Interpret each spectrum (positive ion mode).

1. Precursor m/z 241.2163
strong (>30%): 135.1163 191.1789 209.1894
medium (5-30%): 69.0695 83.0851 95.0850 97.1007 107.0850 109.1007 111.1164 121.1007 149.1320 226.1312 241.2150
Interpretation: Ion C15H29O2+, likely [M+H]+ of C15H28O2; structure open. Likely class: Fatty Acyls. RT 582 s.
Peak formulas, by exact mass: m/z 69.0695 C5H9+ | m/z 83.0851 C6H11+ | m/z 95.0850 C7H11+ | m/z 97.1007 C7H13+ | m/z 107.0850 C8H11+ | m/z 109.1007 C8H13+ | m/z 111.1164 C8H15+ | m/z 121.1007 C9H13+ | m/z 191.1789 C14H23+ (loss of CH6O2) | m/z 209.1894 C14H25O+ (loss of CH4O) | m/z 241.2150 C15H29O2+ precursor

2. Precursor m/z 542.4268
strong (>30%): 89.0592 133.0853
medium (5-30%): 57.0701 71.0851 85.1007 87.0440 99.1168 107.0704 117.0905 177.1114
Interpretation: [M+NH4]+ of C27H56O9; a weak lead is CCCCCCCCCCCOCCOCCOCCOCCOCCOCCOCCOCCO or something close to it. RT 586 s.
Peak formulas, by exact mass: m/z 57.0701 C4H9+ | m/z 71.0851 C5H11+ | m/z 85.1007 C6H13+ | m/z 87.0440 C4H7O2+ | m/z 89.0592 C4H9O2+ | m/z 99.1168 C7H15+ | m/z 107.0704 C4H11O3+ | m/z 117.0905 C6H13O2+ | m/z 133.0853 C6H13O3+ | m/z 177.1114 C8H17O4+
Possible structures for C27H56O9 [M+NH4]+ (probability): CCCCCCCCCCCOCCOCCOCCOCCOCCOCCOCCOCCO 59% | other 41%

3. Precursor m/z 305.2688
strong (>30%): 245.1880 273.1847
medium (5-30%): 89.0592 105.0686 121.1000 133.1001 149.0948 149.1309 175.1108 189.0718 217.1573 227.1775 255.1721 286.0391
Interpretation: Tentative composition C17H37O4+. RT 589 s.

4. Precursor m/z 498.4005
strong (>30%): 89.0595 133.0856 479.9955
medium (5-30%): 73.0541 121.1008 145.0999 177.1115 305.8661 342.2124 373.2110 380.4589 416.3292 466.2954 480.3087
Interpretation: Tentative composition C25H56NO8+. RT 589 s.

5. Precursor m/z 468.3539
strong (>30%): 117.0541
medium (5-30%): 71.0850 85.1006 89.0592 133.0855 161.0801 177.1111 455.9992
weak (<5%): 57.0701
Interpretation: [M+NH4]+ of C23H46O8; probably CCCCCCCCCCOCCOCCOCCOCCOCCOCC(=O)OC or a near isomer. RT 598 s.
Peak formulas, by exact mass: m/z 57.0701 C4H9+ | m/z 71.0850 C5H11+ | m/z 85.1006 C6H13+ | m/z 89.0592 C4H9O2+ | m/z 117.0541 C5H9O3+ | m/z 133.0855 C6H13O3+ | m/z 161.0801 C7H13O4+ | m/z 177.1111 C8H17O4+
Possible structures for C23H46O8 [M+NH4]+ (probability): CCCCCCCCCCOCCOCCOCCOCCOCCOCC(=O)OC 73% | other 27%

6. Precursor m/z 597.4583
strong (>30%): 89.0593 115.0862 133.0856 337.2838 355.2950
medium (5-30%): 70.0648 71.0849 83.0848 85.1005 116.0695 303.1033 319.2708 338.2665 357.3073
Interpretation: Small ions: 133.0856 C6H13O3+, 115.0862 C5H11N2O+, 89.0593 C4H9O2+, 85.1005 C6H13+, 83.0848 C6H11+, 71.0849 C5H11+, 70.0648 C4H8N+. RT 624 s.

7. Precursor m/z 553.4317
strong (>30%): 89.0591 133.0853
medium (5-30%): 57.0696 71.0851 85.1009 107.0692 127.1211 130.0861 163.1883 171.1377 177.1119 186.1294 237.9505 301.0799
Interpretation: Ion C29H61O9+, likely [M+H]+ of C29H60O9; structure open. RT 625 s.
Peak formulas, by exact mass: m/z 57.0696 C4H9+ | m/z 71.0851 C5H11+ | m/z 85.1009 C6H13+ | m/z 89.0591 C4H9O2+ | m/z 107.0692 C4H11O3+ | m/z 133.0853 C6H13O3+ | m/z 171.1377 C10H19O2+ | m/z 177.1119 C8H17O4+
Possible structures for C29H60O9 [M+H]+ (probability): CCCCCCCCCCCC(C)OCCOCCOCCOCCOCCOCCOCCOCCO 14% | CCCCCCCCCCCCCOCCOCCOCCOCCOCCOCCOCCOCCO 11% | other 75%

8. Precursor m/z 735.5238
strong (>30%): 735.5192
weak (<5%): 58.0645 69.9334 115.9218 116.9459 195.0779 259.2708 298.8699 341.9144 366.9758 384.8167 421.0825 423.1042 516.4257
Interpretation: Tentative composition C37H76NaO12+. Another ion of the same compound would help confirm this. RT 629 s.

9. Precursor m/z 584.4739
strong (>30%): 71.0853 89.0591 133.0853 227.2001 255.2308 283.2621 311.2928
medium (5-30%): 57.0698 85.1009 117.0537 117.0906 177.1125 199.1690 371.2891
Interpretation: Tentative composition C30H66NO9+. RT 630 s.
Peak formulas, by exact mass: m/z 57.0698 C4H9+ | m/z 71.0853 C5H11+ | m/z 85.1009 C6H13+ | m/z 89.0591 C4H9O2+ | m/z 117.0537 C5H9O3+ | m/z 117.0906 C6H13O2+ | m/z 133.0853 C6H13O3+ | m/z 199.1690 C12H23O2+ | m/z 227.2001 C14H27O2+ | m/z 255.2308 C16H31O2+ | m/z 283.2621 C18H35O2+ | m/z 311.2928 C20H39O2+
Possible structures for C30H62O9 [M+NH4]+ (probability): CCCCCCCCCCCCOCC(C)OCC(C)OCCOCCOCCOCCOCCOCCO 30% | CCCCCCCCCCCCCCOCCOCCOCCOCCOCCOCCOCCOCCO 12% | other 58%

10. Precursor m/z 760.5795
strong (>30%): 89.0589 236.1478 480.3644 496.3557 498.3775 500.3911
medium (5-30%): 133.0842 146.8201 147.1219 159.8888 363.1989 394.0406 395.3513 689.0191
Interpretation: Tentative composition C38H82NO13+. A better scan would help confirm this. RT 637 s.

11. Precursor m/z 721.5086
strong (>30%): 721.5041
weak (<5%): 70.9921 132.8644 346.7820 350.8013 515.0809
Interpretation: Tentative composition C36H74NaO12+. Another ion of the same compound would help confirm this. RT 637 s.

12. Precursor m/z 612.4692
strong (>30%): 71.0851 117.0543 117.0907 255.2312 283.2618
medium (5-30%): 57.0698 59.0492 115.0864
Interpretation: Ion C31H66NO10+, likely [M+NH4]+ of C31H62O10; structure open. RT 648 s.
Peak formulas, by exact mass: m/z 57.0698 C4H9+ | m/z 59.0492 C3H7O+ | m/z 71.0851 C5H11+ | m/z 117.0543 C5H9O3+ | m/z 117.0907 C6H13O2+ | m/z 255.2312 C16H31O2+ | m/z 283.2618 C18H35O2+

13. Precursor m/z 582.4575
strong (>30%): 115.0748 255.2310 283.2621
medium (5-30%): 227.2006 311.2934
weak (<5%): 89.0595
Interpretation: Ion C30H64NO9+, likely [M+NH4]+ of C30H60O9; structure open. A better scan would help confirm this. RT 650 s.
Peak formulas, by exact mass: m/z 89.0595 C4H9O2+ | m/z 115.0748 C6H11O2+ | m/z 227.2006 C14H27O2+ | m/z 255.2310 C16H31O2+ | m/z 283.2621 C18H35O2+ | m/z 311.2934 C20H39O2+
Possible structures for C30H60O9 [M+NH4]+ (probability): CCCCCCCCCCCCCCCC(=O)OCCOCCOCCOCCOCCOCCOCCO 47% | other 53%

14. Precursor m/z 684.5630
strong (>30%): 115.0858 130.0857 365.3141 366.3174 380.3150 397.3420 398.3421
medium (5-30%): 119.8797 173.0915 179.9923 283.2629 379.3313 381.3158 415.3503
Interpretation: Composition C36H78NO10+; not identified further. A better scan would help confirm this. RT 662 s.

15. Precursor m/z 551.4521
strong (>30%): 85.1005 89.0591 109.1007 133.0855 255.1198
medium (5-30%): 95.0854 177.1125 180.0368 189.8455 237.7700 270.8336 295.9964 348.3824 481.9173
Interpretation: Tentative composition C30H63O8+. RT 669 s.

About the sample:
Source given for the study: environmental samples
MS platform: LTQ Orbitrap Elite
Extract: PPL solid-phase extraction
Site: Tijuana River
Latitude and longitude as deposited: 32.55 N, 117.08 W
Material: seawater or river water
Setting: river water (Tijuana River)
Method: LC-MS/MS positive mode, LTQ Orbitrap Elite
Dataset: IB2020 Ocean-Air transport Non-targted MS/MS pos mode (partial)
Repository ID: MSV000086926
